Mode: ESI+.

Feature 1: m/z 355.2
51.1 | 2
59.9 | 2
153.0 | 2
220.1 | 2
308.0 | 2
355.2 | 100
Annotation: Ion formula probably C20H28NaO4+. This scan alone may not settle the call.

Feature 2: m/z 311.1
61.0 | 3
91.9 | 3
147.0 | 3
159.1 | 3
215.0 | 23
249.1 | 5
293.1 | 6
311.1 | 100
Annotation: Ion formula C14H24NaO6+; adduct and structure open. This scan alone may not settle the call.

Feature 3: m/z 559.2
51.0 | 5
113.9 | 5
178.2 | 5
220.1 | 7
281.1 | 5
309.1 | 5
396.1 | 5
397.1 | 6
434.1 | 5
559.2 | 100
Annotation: Ion formula probably C26H32NaO12+.

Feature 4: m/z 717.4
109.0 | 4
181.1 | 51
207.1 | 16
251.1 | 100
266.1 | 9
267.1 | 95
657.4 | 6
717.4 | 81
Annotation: Ion formula probably C37H58NaO12+. Confidence 0.50.

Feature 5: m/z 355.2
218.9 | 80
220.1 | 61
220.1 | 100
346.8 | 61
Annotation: Ion formula probably C20H28NaO4+. This scan alone may not settle the call.

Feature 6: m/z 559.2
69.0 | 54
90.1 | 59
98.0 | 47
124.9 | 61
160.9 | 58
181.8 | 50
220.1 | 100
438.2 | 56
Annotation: Ion formula C26H32NaO12+; adduct and structure open. This scan alone may not settle the call.

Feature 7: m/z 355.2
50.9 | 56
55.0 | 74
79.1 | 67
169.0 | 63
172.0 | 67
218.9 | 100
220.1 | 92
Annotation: Ion formula probably C20H28NaO4+. This scan alone may not settle the call.

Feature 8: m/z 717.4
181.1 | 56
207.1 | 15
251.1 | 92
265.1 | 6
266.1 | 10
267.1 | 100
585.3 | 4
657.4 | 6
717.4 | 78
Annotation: Ion formula probably C37H58NaO12+. Confidence 0.50.

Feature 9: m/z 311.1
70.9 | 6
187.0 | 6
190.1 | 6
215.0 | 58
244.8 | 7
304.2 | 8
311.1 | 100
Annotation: Ion formula C14H24NaO6+; adduct and structure open. This scan alone may not settle the call.

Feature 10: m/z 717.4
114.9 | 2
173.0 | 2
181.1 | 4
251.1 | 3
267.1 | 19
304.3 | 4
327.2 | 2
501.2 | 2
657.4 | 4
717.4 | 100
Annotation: Ion formula probably C37H58NaO12+. Confidence 0.50.

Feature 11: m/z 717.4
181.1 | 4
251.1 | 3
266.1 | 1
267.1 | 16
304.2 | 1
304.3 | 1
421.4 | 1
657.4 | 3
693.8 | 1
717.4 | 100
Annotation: Ion formula probably C37H58NaO12+. Confidence 0.50.

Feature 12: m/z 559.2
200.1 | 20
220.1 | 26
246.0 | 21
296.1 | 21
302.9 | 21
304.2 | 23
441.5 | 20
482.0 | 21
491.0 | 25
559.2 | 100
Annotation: Ion formula C26H32NaO12+; adduct and structure open. This scan alone may not settle the call.

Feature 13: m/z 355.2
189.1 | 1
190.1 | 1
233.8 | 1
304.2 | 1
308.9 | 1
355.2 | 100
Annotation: Ion formula probably C20H28NaO4+.

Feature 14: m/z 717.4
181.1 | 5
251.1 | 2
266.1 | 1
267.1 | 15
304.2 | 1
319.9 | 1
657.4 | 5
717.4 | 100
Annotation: Ion formula probably C37H58NaO12+. Confidence 0.50.

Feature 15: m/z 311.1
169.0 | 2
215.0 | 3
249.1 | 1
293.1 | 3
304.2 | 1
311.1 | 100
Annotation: Ion C14H24NaO6+, likely [M+Na]+ of C14H24O6; structure open.

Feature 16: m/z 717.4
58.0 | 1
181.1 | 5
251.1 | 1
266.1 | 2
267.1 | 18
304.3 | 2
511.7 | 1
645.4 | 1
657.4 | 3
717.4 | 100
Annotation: Ion formula probably C37H58NaO12+. Confidence 0.50.

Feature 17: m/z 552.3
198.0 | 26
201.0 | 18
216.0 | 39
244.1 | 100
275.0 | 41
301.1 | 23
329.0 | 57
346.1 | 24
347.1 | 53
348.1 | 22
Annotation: [M+Na]+ of C29H39NO8; probably COc1cc2c(c(O)c1OCC=C(C)CCC=C(C)CCC=C(C)C)CN(C(CCC(=O)O)C(=O)O)C2=O or a near isomer. Class: Carboxylic acids and derivatives. Confidence 0.84.
Chance of each structure for C29H39NO8 [M+Na]+: COc1cc2c(c(O)c1OCC=C(C)CCC=C(C)CCC=C(C)C)CN(C(CCC(=O)O)C(=O)O)C2=O: 0.20 | other: 0.80

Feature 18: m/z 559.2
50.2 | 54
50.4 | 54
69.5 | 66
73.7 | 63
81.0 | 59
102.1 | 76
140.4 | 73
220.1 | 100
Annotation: Ion formula C26H32NaO12+; adduct and structure open. This scan alone may not settle the call.

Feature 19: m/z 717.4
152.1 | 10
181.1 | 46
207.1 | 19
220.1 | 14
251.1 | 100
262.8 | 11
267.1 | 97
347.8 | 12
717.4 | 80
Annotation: Ion formula probably C37H58NaO12+. Confidence 0.50.

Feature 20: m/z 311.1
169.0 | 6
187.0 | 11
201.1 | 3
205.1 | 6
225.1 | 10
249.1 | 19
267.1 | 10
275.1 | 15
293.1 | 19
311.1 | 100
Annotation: Ion formula C14H24NaO6+; adduct and structure open. This scan alone may not settle the call.

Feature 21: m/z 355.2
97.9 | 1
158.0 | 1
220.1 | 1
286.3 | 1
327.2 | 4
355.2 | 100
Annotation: Ion formula probably C20H28NaO4+. This scan alone may not settle the call. Confidence 0.86.

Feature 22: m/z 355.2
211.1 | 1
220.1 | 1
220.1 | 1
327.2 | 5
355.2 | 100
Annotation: Ion formula probably C20H28NaO4+. Confidence 0.88.

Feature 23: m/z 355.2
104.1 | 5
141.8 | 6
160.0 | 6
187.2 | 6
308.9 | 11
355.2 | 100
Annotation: Ion formula probably C20H28NaO4+. This scan alone may not settle the call.

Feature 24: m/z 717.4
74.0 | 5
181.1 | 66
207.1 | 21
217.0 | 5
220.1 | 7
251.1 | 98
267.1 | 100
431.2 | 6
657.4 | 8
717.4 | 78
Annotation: Ion formula probably C37H58NaO12+. Confidence 0.50.

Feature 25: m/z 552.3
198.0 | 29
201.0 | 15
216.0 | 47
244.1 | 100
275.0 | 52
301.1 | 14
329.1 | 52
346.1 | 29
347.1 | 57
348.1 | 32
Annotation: [M+Na]+ of C29H39NO8; probably COc1cc2c(c(O)c1OCC=C(C)CCC=C(C)CCC=C(C)C)CN(C(CCC(=O)O)C(=O)O)C2=O or a near isomer. Class: Carboxylic acids and derivatives. Confidence 0.84.
Chance of each structure for C29H39NO8 [M+Na]+: COc1cc2c(c(O)c1OCC=C(C)CCC=C(C)CCC=C(C)C)CN(C(CCC(=O)O)C(=O)O)C2=O: 0.20 | other: 0.80

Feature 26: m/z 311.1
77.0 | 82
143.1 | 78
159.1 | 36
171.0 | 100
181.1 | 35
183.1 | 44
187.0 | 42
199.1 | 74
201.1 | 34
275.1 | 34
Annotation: Ion formula C14H24NaO6+; adduct and structure open. This scan alone may not settle the call.
